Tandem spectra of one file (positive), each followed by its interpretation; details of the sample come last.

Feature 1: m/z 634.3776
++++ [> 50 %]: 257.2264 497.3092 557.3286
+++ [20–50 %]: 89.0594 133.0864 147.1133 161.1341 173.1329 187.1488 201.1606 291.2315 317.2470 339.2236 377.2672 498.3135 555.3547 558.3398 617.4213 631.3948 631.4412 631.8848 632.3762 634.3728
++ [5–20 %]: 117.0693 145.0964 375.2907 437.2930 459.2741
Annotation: Ion formula probably C31H56NO12+. This ion alone may not settle the call. Observed at 397 s.
Fragment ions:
634.3728 = C31H56NO12+ precursor
558.3398 = C29H50O10+•
557.3286 = C29H49O10+ loss of C2H7NO2
497.3092 = C27H45O8+ loss of C4H11NO4
437.2930 = C28H39NO3+•
377.2672 = C23H37O4+
317.2470 = C21H33O2+
291.2315 = C19H31O2+
257.2264 = C19H29+
173.1329 = C13H17+
133.0864 = C6H13O3+
117.0693 = C9H9+
89.0594 = C4H9O2+

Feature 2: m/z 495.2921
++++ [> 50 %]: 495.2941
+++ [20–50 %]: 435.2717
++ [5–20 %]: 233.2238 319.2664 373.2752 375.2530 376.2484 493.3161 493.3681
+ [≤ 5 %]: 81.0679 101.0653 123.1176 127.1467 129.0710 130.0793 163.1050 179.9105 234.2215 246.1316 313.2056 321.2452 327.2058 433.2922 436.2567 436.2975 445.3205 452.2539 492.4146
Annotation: Ion formula probably C25H44NaO8+. Observed at 406 s.

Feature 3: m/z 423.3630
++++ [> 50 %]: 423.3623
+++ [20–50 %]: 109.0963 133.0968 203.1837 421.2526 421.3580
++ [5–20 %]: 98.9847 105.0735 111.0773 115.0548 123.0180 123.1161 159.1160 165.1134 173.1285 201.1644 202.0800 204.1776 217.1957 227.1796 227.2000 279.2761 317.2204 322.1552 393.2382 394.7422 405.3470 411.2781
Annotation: Ion formula probably C30H47O+. Some main peaks are unassigned, so the spectrum may be mixed. Observed at 400 s.

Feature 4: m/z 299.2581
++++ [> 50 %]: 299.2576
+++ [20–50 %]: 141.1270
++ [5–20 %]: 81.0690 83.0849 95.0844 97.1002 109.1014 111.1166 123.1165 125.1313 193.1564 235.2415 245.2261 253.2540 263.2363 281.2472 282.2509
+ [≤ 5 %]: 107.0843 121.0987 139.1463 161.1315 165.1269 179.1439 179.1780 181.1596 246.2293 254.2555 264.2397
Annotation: Ion C18H35O3+, likely [M+H]+ of C18H34O3; structure open. Observed at 402 s.
Fragment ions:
299.2576 = C18H35O3+ precursor
281.2472 = C18H33O2+ loss of H2O
263.2363 = C18H31O+ loss of 2 H2O
245.2261 = C18H29+ loss of 3 H2O
235.2415 = C17H31+ loss of CH2O2 + H2O
179.1780 = C13H23+ loss of C5H12O3
161.1315 = C12H17+ loss of C6H18O3
141.1270 = C9H17O+ loss of C9H18O2
125.1313 = C9H17+ loss of C9H18O3
123.1165 = C9H15+ loss of C9H20O3
111.1166 = C8H15+ loss of C10H20O3
109.1014 = C8H13+ loss of C10H22O3
107.0843 = C8H11+ loss of C10H24O3
97.1002 = C7H13+
95.0844 = C7H11+
83.0849 = C6H11+
81.0690 = C6H9+
Chance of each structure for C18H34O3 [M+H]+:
0.26 10-Oxooctadecanoic acid, CCCCCCCCC(=O)CCCCCCCCC(=O)O
0.05 FA 18:1+1O, CCCCCCCCC1OC1CCCCCCCC(=O)O
0.69 other

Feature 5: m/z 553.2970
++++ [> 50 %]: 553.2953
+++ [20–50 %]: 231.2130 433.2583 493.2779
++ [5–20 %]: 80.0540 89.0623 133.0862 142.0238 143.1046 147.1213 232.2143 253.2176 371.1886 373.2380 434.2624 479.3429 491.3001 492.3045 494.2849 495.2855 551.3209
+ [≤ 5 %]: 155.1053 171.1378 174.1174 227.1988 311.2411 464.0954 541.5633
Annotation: By mass alone: 171.1378 C10H19O2+, 133.0862 C6H13O3+. Often a marker: 133.0862 (polyethylene glycol unit); isomers are possible. Observed at 406 s.

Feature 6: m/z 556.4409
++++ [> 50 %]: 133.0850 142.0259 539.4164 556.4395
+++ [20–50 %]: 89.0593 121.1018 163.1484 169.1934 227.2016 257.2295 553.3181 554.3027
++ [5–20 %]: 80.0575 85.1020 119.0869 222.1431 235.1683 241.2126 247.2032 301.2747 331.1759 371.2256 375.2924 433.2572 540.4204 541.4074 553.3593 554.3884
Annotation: Ion C28H62NO9+, likely [M+NH4]+ of C28H58O9; structure open. Observed at 401 s.

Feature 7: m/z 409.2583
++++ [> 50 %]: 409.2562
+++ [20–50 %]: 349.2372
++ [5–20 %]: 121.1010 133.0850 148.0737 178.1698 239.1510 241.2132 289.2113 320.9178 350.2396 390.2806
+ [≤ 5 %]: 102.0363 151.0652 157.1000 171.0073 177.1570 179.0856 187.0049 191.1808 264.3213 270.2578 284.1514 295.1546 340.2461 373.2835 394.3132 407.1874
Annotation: Ion formula probably C23H37O6+. Observed at 405 s.

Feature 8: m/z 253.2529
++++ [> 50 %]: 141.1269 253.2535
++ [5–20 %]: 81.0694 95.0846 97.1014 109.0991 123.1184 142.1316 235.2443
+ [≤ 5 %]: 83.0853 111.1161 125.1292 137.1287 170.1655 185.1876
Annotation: Ion formula probably C17H33O+. A better scan would help confirm this. Observed at 403 s.
Fragment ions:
253.2535 = C17H33O+ precursor
141.1269 = C9H17O+ loss of C8H16
111.1161 = C8H15+ loss of C9H18O
97.1014 = C7H13+ loss of C10H20O
95.0846 = C7H11+ loss of C10H22O
83.0853 = C6H11+ loss of C11H22O
81.0694 = C6H9+ loss of C11H24O

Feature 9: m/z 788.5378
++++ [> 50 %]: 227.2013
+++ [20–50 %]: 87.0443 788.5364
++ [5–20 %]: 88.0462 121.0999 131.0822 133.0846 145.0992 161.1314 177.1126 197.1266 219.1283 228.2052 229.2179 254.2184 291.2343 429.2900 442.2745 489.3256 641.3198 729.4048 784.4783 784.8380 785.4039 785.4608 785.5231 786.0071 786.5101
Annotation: The ion is C38H78NO15+. A better scan would help confirm this. Observed at 407 s.

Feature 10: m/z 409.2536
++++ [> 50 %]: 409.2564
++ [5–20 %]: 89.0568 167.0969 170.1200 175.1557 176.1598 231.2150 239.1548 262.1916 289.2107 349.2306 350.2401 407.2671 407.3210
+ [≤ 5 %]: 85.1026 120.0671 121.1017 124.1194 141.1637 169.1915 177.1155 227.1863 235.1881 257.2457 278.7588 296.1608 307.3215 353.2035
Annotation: Ion formula probably C21H38NaO6+. A better scan would help confirm this. Observed at 405 s.

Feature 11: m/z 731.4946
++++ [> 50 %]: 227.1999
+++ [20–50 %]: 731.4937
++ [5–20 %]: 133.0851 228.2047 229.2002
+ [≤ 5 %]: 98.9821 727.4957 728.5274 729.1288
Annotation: Ion formula probably C39H71O12+. Observed at 405 s.
Fragment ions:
731.4937 = C39H71O12+ precursor
227.1999 = C14H27O2+
133.0851 = C6H13O3+

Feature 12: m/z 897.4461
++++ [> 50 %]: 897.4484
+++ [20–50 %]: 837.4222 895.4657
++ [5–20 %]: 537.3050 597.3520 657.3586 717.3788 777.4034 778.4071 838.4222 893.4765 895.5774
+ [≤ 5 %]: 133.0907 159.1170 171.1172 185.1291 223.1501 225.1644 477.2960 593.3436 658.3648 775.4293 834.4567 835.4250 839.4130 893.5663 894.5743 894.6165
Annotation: Ion formula probably C43H70NaO18+. A better scan would help confirm this. Observed at 399 s.
Fragment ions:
897.4484 = C43H70NaO18+ precursor
837.4222 = C41H66NaO16+ loss of C2H4O2
717.3788 = C37H58NaO12+ loss of C6H12O6
657.3586 = C35H54NaO10+
593.3436 = C34H50NaO7+
225.1644 = C17H21+
171.1172 = C13H15+
159.1170 = C12H15+

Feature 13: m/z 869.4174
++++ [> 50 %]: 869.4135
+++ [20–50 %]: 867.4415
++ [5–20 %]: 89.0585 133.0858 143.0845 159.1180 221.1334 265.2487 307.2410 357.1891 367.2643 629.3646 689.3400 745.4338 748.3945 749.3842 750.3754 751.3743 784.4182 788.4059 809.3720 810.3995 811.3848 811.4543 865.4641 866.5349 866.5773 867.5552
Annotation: By mass alone: 143.0845 C11H11+, 133.0858 C6H13O3+, 89.0585 C4H9O2+. Often a marker: 133.0858 (polyethylene glycol unit), 89.0585 (polyethylene glycol unit); isomers are possible. Observed at 398 s.

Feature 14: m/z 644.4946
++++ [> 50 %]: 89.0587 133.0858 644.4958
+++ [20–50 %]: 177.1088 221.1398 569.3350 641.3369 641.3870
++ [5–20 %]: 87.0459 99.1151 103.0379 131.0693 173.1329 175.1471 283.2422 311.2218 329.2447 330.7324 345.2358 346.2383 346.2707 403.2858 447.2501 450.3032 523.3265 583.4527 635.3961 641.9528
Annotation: Ion formula probably C32H70NO11+. Observed at 399 s.

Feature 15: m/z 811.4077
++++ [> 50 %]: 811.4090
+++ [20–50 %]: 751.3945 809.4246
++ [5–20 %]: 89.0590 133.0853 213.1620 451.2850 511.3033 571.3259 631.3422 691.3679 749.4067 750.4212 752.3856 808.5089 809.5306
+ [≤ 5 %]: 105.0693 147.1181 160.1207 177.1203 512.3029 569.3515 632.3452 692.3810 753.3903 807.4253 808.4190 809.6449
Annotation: Ion formula probably C39H64NaO16+. A better scan would help confirm this. Observed at 398 s.

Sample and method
Sample origin: Homo sapiens
Mass spectrometer: maXis
Study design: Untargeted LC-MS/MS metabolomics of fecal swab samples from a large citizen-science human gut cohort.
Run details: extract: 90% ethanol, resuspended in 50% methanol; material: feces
Study: AmericanGut3K dataset
Tags: Fecal
MassIVE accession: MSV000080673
